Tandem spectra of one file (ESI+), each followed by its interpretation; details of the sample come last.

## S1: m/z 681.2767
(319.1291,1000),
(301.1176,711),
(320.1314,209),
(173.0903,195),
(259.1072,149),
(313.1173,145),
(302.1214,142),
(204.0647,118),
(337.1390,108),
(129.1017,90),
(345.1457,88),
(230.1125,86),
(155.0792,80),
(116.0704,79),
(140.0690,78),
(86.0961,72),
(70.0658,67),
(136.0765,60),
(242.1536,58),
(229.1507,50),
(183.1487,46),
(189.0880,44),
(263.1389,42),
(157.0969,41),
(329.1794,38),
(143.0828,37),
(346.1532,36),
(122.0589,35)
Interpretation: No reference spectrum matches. Formula: undetermined. By mass alone: 116.0704 C5H10NO2+, 86.0961 C5H12N+. RT = 3.6 min

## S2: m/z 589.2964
(234.1237,1000) C12H16N3O2+,
(120.0811,626) C8H10N+,
(262.1171,373) C11H14N6O2+•,
(86.0972,311) C5H12N+,
(375.2032,304) C19H27N4O4+,
(201.1235,282) C9H17N2O3+,
(217.0961,275) C10H11N5O+•,
(175.0858,214) C10H11N2O+,
(130.0658,211) C9H8N+,
(181.0514,183),
(235.1272,165),
(72.0799,162) C4H10N+,
(244.0918,127) C7H12N6O4+•,
(341.1090,126) C13H17N4O7+,
(185.1320,117) C14H17+,
(170.0925,115) C7H12N3O2+,
(216.0992,109) C9H10N7+,
(229.1174,107) C10H17N2O4+,
(136.0749,106) C8H10NO+,
(173.0912,103) C7H13N2O3+,
(279.1738,101),
(388.1473,95) C14H22N5O8+,
(231.1716,92),
(212.1043,91),
(263.1169,85),
(395.1564,85) C17H23N4O7+,
(230.0788,84) C9H8N7O+,
(215.1116,83)
Interpretation: Ion formula probably C23H41N8O10+. This spectrum alone may not be enough to confirm it. RT = 4.0 min

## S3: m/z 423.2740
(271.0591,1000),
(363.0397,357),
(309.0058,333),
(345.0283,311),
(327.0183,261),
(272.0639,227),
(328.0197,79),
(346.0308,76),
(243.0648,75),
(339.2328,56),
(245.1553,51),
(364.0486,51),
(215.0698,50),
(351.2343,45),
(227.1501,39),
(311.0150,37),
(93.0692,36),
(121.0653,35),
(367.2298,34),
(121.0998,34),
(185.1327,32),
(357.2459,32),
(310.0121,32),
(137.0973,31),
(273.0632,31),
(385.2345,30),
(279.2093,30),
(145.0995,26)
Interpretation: Composition C24H39O6+; not identified further. A better scan would help confirm this. Much of the strong signal is not assigned to this ion. RT = 4.7 min

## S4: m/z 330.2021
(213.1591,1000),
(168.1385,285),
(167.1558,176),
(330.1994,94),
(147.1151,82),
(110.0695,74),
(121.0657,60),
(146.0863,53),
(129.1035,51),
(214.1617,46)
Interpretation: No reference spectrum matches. Ranked ion formulas (unconfirmed): C15H28N3O5+ (score 0.17, explains 45%). By mass alone: 168.1385 C10H18NO+. RT = 0.5 min

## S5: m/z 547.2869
(286.1749,1000) C11H22N6O3+•,
(169.0972,767) C8H13N2O2+,
(141.1019,602) C7H13N2O+,
(234.1257,581) C14H18O3+•,
(181.0492,518) C9H9O4+,
(70.0658,393) C4H8N+,
(120.0806,377) C8H10N+,
(116.0701,310) C5H10NO2+,
(189.1215,274),
(137.0612,255),
(86.0976,235),
(173.0914,189) C7H13N2O3+,
(230.1161,174) C12H14N4O+•,
(268.1634,150),
(287.1812,145),
(217.1343,143) C13H17N2O+,
(155.0814,140) C7H11N2O2+,
(179.0715,136),
(136.0728,132),
(175.0872,132) C10H11N2O+,
(72.0818,131),
(217.0987,124),
(235.1252,123),
(157.0606,117) C6H9N2O3+,
(129.1025,110) C6H13N2O+,
(359.1697,109) C15H25N3O7+•,
(262.1169,105) C11H14N6O2+•,
(130.0665,103)
Interpretation: Ion C26H39N6O7+, likely [M+H]+ of C26H38N6O7; structure open. RT = 3.7 min.
Structure candidates for C26H38N6O7 [M+H]+, most likely first: CC(NC(=O)C1CCCN1C(=O)C(Cc1ccccc1)NC(=O)C(N)CC(N)=O)C(=O)NC(C(=O)O)C(C)C (in silico) (0.17); not listed (0.83)

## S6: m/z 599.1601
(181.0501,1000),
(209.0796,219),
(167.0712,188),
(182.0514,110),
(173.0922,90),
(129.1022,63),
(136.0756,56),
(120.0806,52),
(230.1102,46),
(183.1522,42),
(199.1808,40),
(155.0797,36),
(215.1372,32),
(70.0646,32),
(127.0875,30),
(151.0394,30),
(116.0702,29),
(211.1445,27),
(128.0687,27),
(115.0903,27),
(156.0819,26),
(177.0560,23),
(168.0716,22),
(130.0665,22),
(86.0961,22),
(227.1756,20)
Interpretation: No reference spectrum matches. Formula: undetermined. By mass alone: 173.0922 C7H13N2O3+, 136.0756 C8H10NO+, 129.1022 C6H13N2O+, 120.0806 C8H10N+. RT = 3.7 min

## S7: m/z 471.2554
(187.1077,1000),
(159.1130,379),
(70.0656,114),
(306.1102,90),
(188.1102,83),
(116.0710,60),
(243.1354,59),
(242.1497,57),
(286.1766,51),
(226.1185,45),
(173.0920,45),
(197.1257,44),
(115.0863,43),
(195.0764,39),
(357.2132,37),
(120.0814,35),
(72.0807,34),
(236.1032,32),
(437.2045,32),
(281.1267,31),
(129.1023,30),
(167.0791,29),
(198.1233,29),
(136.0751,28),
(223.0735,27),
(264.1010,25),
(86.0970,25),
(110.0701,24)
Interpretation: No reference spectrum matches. Formula: undetermined. By mass alone: 159.1130 C7H15N2O2+, 116.0710 C5H10NO2+, 70.0656 C4H8N+. RT = 3.2 min

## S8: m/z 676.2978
(255.0670,1000),
(277.1158,411),
(249.1228,268) C13H17N2O3+,
(674.3584,248),
(207.1120,242) C11H15N2O2+,
(120.0811,225) C8H10N+,
(256.0670,209),
(235.1071,193) C12H15N2O3+,
(208.1169,153),
(393.2070,149),
(383.1754,143) C25H23N2O2+,
(346.1390,142) C17H20N3O5+,
(424.2980,134),
(364.1563,120) C23H18N5+,
(143.0809,117) C6H11N2O2+,
(133.0883,114),
(151.0755,113) C9H11O2+,
(425.1950,113) C25H29O6+,
(201.0914,112) C13H13O2+,
(385.1865,108),
(299.1720,106) C13H23N4O4+,
(423.1794,106) C25H27O6+,
(257.0742,104),
(427.1817,102) C18H27N4O8+,
(217.1236,97),
(311.0180,95),
(211.1060,94)
Interpretation: Ion C35H42N5O9+, likely [M+H]+ of C35H41N5O9; structure open. RT = 4.3 min

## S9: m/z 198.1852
(198.1851,1000) precursor,
(86.0604,406) C4H8NO+,
(142.1225,31) C8H16NO+ loss of C4H8
Interpretation: Ion C12H24NO+, likely [M+H]+ of C12H23NO; structure open. A better scan would help confirm this. RT = 6.1 min.
Structure candidates for C12H23NO [M+H]+, most likely first: Azacyclotridecan-2-one, O=C1CCCCCCCCCCCN1 (0.25); not listed (0.75)

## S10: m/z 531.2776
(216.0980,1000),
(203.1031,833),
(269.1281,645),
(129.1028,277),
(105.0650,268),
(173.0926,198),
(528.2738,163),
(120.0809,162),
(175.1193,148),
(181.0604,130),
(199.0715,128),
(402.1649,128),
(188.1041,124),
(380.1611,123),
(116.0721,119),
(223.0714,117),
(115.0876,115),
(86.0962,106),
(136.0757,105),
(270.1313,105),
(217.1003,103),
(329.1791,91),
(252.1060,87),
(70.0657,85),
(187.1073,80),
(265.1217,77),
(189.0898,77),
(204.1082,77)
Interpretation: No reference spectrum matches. Formula: undetermined. By mass alone: 173.0926 C7H13N2O3+, 136.0757 C8H10NO+, 129.1028 C6H13N2O+, 120.0809 C8H10N+, 86.0962 C5H12N+, 70.0657 C4H8N+. Often a marker: 120.0809 (phenylalanine immonium); isomers are possible. RT = 3.0 min

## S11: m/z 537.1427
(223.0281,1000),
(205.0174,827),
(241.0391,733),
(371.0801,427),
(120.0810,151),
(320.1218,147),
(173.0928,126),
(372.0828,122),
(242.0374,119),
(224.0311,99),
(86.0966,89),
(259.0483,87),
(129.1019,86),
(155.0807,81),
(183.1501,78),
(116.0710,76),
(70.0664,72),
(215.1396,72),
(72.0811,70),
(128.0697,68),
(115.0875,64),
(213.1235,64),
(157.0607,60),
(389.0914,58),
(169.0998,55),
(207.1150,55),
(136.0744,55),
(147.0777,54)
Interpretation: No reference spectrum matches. Formula: undetermined. By mass alone: 157.0607 C6H9N2O3+, 129.1019 C6H13N2O+, 120.0810 C8H10N+, 116.0710 C5H10NO2+, 86.0966 C5H12N+, 72.0811 C4H10N+. Often a marker: 120.0810 (phenylalanine immonium); isomers are possible. RT = 3.4 min

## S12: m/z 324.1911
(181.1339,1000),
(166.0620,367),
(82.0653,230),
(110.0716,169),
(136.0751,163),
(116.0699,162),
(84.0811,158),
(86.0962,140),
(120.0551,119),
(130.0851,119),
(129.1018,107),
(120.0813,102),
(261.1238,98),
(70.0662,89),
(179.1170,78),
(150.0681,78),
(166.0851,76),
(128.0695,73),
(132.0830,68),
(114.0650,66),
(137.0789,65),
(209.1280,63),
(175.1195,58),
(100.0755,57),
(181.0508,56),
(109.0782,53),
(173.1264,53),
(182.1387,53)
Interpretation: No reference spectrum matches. Ranked ion formulas (unconfirmed): C16H26N3O4+ (score 0.09, explains 69%). By mass alone: 129.1018 C6H13N2O+, 120.0813 C8H10N+, 120.0551 C6H6N3+, 110.0716 C5H8N3+, 100.0755 C5H10NO+, 86.0962 C5H12N+, 84.0811 C5H10N+, 82.0653 C5H8N+. Often a marker: 110.0716 (histidine immonium), 84.0811 (lysine or pipecolate immonium); isomers are possible. RT = 3.0 min

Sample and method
Sample origin: Acinonyx jubatus
Acquired on: maXis
Sample metadata: health: healthy; method: C18 positive ESI maXis; material: feces; treatment: original diet (Special Beef)
Data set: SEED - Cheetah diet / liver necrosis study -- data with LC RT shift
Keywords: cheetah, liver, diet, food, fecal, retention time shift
